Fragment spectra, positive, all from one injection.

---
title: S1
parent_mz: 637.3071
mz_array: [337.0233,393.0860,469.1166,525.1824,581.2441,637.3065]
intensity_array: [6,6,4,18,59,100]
ion: ["C11H15O8P2+","C15H23O8P2+","C21H27O8P2+",null,"C29H43O8P2+ loss of C4H8","C33H51O8P2+ (precursor)"]
Assignment: Ion formula probably C33H51O8P2+. This ion alone may not settle the call. RT 2.7 min.

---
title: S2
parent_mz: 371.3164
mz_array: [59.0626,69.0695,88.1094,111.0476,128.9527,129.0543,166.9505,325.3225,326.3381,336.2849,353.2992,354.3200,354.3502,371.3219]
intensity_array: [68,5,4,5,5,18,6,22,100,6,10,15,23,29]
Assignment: Ion formula probably C22H43O4+. This spectrum alone may not be enough to confirm it. RT 2.9 min.

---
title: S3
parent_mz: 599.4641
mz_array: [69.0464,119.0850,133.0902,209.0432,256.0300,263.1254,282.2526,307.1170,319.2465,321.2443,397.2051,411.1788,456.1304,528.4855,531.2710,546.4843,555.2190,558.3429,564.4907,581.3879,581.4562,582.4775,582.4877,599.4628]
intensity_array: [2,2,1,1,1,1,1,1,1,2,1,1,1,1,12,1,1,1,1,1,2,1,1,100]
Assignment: Ion formula probably C36H64NaO5+. This ion alone may not settle the call. RT 3.0 min.

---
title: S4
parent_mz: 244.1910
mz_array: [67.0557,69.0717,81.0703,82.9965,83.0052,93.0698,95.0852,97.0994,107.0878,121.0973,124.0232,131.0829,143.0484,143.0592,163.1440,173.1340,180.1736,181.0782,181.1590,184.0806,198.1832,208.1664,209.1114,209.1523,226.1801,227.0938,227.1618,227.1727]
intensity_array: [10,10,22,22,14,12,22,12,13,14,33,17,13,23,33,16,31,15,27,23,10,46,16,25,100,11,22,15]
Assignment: Ion C13H26NO3+, likely [M+H]+ of C13H25NO3; structure open. RT 3.0 min.

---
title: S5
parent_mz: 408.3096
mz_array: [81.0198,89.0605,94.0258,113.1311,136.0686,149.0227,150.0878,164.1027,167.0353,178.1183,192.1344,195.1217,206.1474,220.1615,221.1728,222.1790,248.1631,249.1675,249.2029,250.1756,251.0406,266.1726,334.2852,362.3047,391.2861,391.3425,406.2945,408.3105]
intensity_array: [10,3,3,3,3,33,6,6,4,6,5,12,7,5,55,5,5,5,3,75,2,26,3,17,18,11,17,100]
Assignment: The ion is C24H42NO4+. A better scan would help confirm this. RT 3.0 min.

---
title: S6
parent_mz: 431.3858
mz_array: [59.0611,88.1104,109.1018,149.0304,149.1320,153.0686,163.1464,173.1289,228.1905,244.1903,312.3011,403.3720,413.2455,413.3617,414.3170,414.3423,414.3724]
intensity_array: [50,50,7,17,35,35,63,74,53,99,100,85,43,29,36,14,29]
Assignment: Fragments with one fitting formula: 149.1320 C11H17+, 109.1018 C8H13+, 59.0611 C2H7N2+. RT 3.0 min.

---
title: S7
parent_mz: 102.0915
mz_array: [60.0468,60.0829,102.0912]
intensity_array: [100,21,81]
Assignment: Ion formula probably C5H12NO+. RT 3.0 min.

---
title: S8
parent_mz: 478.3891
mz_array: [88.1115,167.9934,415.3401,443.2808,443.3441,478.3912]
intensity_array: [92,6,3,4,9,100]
ion: ["C5H14N+",null,null,null,null,"C29H52NO4+ (precursor)"]
Assignment: The ion is C29H52NO4+. A better scan would help confirm this. RT 3.0 min.

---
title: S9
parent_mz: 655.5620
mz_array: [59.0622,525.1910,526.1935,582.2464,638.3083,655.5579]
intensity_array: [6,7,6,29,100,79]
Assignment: The ion is C38H75N2O6+. This ion alone may not settle the call. RT 3.2 min.

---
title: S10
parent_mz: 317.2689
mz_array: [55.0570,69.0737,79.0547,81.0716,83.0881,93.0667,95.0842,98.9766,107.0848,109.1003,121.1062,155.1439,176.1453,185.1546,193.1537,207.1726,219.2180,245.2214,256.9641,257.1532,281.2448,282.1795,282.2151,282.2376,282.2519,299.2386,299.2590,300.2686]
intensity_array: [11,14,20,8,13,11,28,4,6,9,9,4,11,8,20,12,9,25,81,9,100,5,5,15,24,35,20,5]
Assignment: Ion formula probably C18H37O4+. RT 3.2 min.

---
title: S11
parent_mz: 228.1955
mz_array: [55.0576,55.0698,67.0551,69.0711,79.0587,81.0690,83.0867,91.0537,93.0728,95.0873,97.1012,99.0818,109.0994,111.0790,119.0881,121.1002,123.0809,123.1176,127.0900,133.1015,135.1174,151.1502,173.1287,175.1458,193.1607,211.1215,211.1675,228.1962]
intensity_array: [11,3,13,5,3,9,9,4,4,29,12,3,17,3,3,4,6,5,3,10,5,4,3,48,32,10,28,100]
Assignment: The ion is C13H26NO2+. A better scan would help confirm this. RT 3.2 min.

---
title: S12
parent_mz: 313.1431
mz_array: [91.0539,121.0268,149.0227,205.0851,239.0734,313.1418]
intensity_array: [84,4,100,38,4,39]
ion: ["C7H7+",null,"C8H5O3+","C12H13O3+",null,"C19H21O4+ (precursor)"]
Assignment: Likely Benzyl butyl phthalate, CCCCOC(=O)c1ccccc1C(=O)OCc1ccccc1 or a close isomer (C19H20O4, [M+H]+). Likely class: Benzene and substituted derivatives. RT 3.3 min.
Structure candidates for C19H20O4 [M+H]+, most likely first: Benzyl butyl phthalate, CCCCOC(=O)c1ccccc1C(=O)OCc1ccccc1, p=45%; other, p=55%

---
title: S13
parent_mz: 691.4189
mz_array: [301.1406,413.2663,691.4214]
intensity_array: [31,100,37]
ion: ["C16H22NaO4+",null,"C40H60NaO8+ (precursor)"]
Assignment: Ion formula probably C40H60NaO8+. A better scan would help confirm this. RT 3.7 min.

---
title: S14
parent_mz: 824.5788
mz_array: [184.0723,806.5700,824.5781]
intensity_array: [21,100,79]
ion: ["C5H15NO4P+","C46H81NO8P+ loss of H2O","C46H83NO9P+ (precursor)"]
Assignment: Ion formula probably C46H83NO9P+. RT 4.7 min.

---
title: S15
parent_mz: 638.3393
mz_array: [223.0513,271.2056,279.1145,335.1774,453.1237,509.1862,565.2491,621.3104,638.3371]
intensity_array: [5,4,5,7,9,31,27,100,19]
ion: ["C11H12O3P+","C19H27O+","C15H20O3P+",null,"C21H27O7P2+","C25H35O7P2+","C29H43O7P2+ loss of C4H11N","C33H51O7P2+ loss of NH3","C33H54NO7P2+ (precursor)"]
Assignment: Ion formula probably C33H54NO7P2+. RT 4.8 min.
Structure candidates for C33H50O7P2 [M+NH4]+, most likely first: CC(C)(C)c1ccc(OP2OCC3(CO2)COP(=O)(Oc2ccc(C(C)(C)C)cc2C(C)(C)C)OC3)c(C(C)(C)C)c1, p=39%; other, p=61%

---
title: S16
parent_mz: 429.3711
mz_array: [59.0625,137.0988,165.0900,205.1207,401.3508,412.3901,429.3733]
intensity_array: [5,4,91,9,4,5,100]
ion: [null,null,"C10H13O2+","C13H17O2+",null,null,"C29H49O2+ (precursor)"]
Assignment: Ion C29H49O2+, likely [M+H]+ of C29H48O2; structure open. Likely class: Prenol lipids. A better scan would help confirm this. RT 5.1 min.
Structure candidates for C29H48O2 [M+H]+, most likely first: Cc1c(C)c2c(c(C)c1O)CCC(C)(C=CCC(C)CCCC(C)CCCC(C)C)O2, p=17%; Cc1c(C)c2c(c(C)c1O)CCC(C)(CCCC(C)CCCC(C)CCC1CC1C)O2, p=5%; C=C(C)C(CCC(C)CCCC(C)C)CCC1(C)CCc2c(C)c(O)c(C)c(C)c2O1, p=4%; CCCCCCCCCCCCCC=CCC1(C)CCc2c(C)c(O)c(C)c(C)c2O1, p=3%; other, p=71%

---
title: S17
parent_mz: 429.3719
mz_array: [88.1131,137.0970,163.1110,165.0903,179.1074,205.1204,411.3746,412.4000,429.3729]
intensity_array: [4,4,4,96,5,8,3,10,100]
ion: [null,null,"C11H15O+","C10H13O2+",null,null,null,null,"C29H49O2+ (precursor)"]
Assignment: Ion formula probably C29H49O2+. A better scan would help confirm this. RT 5.3 min.

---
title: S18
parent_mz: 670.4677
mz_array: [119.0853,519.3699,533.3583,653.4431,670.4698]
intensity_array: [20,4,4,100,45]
ion: ["C9H11+",null,null,"C40H61O7+ loss of NH3","C40H64NO7+ (precursor)"]
Assignment: Ion C40H64NO7+, likely [M+NH4]+ of C40H60O7; structure open. RT 5.4 min.
Structure candidates for C40H60O7 [M+NH4]+, most likely first: CCCCCCCCCCCCCCCCCC(=O)OCC(O)C1OC(c2ccc(C)cc2)OC2COC(c3ccc(C)cc3)OC21, p=30%; CCCCCCCCCCCCCCCCCC(=O)OCC(O)C1OC(c2ccc(C)c(C)c2)OC2COC(c3ccccc3)OC21 (in silico), p=3%; CCCCCCCCCCCCCCCC(=O)OCC(O)C1OC(c2ccc(CC)cc2)OC2COC(c3ccc(CC)cc3)OC21 (in silico), p=3%; other, p=64%

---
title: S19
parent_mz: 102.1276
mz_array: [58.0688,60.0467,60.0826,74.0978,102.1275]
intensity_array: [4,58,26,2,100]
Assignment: Ion formula probably C6H16N+. RT 7.3 min.

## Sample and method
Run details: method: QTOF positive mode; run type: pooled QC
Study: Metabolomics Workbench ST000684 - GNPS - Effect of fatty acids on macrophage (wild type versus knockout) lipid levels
